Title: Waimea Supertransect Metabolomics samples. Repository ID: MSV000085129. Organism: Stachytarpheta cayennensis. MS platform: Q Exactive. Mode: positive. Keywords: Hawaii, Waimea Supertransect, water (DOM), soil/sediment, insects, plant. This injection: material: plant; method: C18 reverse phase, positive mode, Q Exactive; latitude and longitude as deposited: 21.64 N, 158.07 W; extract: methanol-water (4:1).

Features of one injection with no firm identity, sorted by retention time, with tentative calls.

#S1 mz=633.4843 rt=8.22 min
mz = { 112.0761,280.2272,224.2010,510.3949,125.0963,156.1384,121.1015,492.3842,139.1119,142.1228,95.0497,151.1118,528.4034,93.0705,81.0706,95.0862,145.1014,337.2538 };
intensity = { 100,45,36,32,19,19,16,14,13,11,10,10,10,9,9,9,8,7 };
ann = ["C6H10NO+","","C14H26NO+","C30H54O6+•","C8H13O+","C9H18NO+","C9H13+","C30H52O5+•","C9H15O+","C8H16NO+","C6H7O+","C10H15O+","","C7H9+","C6H9+","C7H11+","C11H13+","C24H33O+"]
Result: Tentative composition C37H65N2O6+.

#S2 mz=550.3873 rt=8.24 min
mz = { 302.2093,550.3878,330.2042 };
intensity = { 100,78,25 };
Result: Candidate ion formulas, none certain: C28H57NO7P+, score 0.67. The first would be C28H56NO7P as [M+H]+.

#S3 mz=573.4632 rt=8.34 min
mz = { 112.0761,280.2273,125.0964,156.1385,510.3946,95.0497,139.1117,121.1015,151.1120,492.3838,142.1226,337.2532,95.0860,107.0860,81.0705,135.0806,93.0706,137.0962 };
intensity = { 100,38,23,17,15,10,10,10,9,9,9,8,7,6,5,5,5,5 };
ann = ["C6H10NO+","C17H30NO2+","C8H13O+","C9H18NO+","C33H52NO3+ (loss of C2H9NO)","C6H7O+","C9H15O+","C9H13+","C10H15O+","","C8H16NO+","","C7H11+","C8H11+","C6H9+","C9H11O+","C7H9+","C9H13O+"]
Result: Tentative composition C35H61N2O4+.
